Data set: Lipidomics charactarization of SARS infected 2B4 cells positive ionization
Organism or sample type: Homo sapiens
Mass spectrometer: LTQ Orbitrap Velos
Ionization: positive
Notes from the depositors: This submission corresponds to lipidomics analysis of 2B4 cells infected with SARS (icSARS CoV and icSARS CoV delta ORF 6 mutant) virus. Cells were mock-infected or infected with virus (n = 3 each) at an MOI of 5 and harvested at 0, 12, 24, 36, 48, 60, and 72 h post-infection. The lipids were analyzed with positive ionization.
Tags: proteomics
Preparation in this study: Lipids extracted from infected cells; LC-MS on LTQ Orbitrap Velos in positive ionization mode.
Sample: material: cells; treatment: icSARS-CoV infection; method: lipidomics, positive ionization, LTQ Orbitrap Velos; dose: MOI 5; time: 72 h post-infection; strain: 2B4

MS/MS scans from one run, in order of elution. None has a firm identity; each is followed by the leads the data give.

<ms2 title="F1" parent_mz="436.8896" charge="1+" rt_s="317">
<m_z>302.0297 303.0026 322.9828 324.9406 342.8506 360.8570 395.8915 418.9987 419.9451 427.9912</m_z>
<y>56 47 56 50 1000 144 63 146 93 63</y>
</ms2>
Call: Likely inorganic or metal-containing ion. This scan alone may not settle the call.

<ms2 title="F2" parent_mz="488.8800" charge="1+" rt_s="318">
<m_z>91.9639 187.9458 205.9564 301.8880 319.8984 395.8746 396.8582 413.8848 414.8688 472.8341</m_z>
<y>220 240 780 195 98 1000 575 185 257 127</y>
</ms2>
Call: Likely inorganic or metal-containing ion.

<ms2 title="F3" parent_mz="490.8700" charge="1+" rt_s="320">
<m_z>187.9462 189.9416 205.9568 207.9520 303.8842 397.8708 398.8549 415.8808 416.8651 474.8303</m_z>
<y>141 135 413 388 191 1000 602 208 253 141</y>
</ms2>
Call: Likely inorganic or metal-containing ion.

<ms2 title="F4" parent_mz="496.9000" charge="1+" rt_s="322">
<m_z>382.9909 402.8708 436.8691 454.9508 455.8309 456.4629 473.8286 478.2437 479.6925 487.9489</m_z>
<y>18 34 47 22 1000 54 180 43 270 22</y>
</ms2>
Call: Likely inorganic or metal-containing ion.

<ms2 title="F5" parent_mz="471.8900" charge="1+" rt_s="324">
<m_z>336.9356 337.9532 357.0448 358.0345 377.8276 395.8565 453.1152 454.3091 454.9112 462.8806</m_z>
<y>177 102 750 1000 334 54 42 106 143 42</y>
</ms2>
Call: Likely inorganic or metal-containing ion. This scan alone may not settle the call.

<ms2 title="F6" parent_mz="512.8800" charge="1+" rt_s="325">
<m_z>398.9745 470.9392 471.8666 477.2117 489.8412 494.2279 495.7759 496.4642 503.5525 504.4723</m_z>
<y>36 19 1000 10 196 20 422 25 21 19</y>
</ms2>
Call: Likely inorganic or metal-containing ion.

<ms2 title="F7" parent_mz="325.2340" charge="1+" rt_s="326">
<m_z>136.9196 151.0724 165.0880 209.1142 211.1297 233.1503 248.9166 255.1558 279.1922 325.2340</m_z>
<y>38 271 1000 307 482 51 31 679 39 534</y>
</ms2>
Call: Ranked ion formulas (unconfirmed): C17H34NaO4+ (score 0.21, explains 83%). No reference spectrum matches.

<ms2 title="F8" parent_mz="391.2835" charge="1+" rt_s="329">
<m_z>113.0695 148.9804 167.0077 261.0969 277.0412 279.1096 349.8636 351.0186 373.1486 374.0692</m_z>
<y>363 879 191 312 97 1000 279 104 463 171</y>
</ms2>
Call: Best ion formula, uncertain: C24H39O4+. This scan alone may not settle the call. Some main peaks are unassigned, so the spectrum may be mixed.

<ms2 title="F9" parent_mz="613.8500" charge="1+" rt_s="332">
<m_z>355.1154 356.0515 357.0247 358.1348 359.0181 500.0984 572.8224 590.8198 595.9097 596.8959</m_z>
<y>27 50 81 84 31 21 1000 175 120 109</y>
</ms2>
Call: Likely inorganic or metal-containing ion. This scan alone may not settle the call.

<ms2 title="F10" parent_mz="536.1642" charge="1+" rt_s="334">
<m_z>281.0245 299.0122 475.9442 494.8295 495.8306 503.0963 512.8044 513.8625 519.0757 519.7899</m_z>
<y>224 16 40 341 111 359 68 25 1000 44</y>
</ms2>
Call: Likely siloxane background ion. This scan alone may not settle the call.

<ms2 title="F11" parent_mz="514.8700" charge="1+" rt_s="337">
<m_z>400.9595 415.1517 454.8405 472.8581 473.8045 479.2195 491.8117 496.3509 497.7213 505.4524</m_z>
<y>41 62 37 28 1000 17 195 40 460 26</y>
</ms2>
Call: Likely inorganic or metal-containing ion.

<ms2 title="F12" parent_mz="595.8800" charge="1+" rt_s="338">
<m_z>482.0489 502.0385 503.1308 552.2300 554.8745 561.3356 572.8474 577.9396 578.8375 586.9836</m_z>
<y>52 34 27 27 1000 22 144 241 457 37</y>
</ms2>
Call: Likely inorganic or metal-containing ion. This scan alone may not settle the call.

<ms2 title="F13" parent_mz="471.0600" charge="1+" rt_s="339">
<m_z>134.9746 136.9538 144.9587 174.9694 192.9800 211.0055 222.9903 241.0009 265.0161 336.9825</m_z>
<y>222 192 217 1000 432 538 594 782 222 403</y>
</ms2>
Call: Ranked ion formulas (unconfirmed): C19H19O12S+ (score 0.27, explains 100%). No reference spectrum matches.

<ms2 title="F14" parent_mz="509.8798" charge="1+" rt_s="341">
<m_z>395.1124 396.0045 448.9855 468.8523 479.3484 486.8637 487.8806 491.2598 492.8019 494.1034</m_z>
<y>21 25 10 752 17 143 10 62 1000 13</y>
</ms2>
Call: Likely inorganic or metal-containing ion.

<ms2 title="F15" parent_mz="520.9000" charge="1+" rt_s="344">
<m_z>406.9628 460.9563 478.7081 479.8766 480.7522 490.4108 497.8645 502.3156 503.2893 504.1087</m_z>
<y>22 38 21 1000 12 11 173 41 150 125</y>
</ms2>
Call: Likely inorganic or metal-containing ion. This scan alone may not settle the call.

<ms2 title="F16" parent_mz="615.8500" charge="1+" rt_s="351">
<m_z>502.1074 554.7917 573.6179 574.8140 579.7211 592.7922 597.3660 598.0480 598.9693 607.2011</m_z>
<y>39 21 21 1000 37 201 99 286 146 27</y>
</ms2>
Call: Likely inorganic or metal-containing ion. This scan alone may not settle the call.

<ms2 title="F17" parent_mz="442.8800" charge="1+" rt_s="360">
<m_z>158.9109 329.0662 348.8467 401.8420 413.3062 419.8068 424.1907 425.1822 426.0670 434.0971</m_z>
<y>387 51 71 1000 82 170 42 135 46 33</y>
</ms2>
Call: Likely inorganic or metal-containing ion. This scan alone may not settle the call.

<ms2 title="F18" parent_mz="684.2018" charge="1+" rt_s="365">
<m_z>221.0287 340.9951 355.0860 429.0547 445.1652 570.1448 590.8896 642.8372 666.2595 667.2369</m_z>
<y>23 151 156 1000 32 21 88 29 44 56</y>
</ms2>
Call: Likely siloxane background ion. This scan alone may not settle the call.

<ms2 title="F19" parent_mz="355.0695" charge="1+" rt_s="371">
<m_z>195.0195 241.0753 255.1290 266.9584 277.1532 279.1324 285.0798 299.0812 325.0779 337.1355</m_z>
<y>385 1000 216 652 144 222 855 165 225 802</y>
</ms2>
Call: Likely siloxane background ion. This scan alone may not settle the call.

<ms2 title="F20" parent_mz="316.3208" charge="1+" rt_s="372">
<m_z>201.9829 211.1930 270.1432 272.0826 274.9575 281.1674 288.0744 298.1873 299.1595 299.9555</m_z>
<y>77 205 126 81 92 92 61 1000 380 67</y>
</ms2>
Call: Best ion formula, uncertain: C19H42NO2+. This scan alone may not settle the call. Some main peaks are unassigned, so the spectrum may be mixed.

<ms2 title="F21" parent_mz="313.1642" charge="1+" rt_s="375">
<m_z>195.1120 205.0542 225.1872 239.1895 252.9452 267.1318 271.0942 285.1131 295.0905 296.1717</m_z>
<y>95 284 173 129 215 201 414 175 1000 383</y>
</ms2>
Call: Best ion formula, uncertain: C16H25O6+. This scan alone may not settle the call. Some main peaks are unassigned, so the spectrum may be mixed.

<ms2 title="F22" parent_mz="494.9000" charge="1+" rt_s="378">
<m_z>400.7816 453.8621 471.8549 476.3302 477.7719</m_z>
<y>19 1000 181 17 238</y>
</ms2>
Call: Likely inorganic or metal-containing ion. This scan alone may not settle the call.

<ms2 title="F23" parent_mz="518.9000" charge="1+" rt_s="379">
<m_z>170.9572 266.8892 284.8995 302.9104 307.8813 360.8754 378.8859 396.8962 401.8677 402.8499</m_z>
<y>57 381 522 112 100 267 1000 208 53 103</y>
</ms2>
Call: Likely inorganic or metal-containing ion.

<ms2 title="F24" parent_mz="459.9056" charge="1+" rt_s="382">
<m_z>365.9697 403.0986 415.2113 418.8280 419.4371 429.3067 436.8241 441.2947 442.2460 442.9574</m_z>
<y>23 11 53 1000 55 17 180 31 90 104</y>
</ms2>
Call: Likely inorganic or metal-containing ion. This scan alone may not settle the call.

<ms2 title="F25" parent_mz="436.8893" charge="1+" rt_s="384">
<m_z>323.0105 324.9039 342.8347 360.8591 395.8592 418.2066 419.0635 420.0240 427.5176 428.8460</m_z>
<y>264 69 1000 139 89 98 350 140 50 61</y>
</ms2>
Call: Likely inorganic or metal-containing ion. This scan alone may not settle the call.

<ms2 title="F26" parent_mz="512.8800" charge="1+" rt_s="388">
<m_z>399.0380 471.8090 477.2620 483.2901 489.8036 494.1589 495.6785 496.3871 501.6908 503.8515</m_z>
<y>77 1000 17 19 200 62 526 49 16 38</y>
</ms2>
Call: Likely inorganic or metal-containing ion. This scan alone may not settle the call.

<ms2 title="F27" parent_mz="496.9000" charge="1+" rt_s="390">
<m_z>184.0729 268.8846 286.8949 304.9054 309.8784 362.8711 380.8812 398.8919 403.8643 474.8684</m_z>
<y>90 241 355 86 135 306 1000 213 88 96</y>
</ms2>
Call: Likely inorganic or metal-containing ion.

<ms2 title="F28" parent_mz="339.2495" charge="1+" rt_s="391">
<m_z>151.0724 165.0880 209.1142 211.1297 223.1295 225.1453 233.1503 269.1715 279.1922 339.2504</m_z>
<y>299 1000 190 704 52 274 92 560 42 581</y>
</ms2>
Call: Ranked ion formulas (unconfirmed): C18H36NaO4+ (score 0.13, explains 88%). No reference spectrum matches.

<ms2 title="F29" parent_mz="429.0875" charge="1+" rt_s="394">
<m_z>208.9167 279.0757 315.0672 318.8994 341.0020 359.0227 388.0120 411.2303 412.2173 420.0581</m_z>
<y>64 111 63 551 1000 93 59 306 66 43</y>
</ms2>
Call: Likely siloxane background ion. This scan alone may not settle the call.

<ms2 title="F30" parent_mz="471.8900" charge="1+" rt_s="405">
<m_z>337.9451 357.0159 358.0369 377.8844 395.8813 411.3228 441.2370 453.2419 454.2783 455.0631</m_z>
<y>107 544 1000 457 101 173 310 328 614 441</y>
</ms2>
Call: Likely inorganic or metal-containing ion. This scan alone may not settle the call.
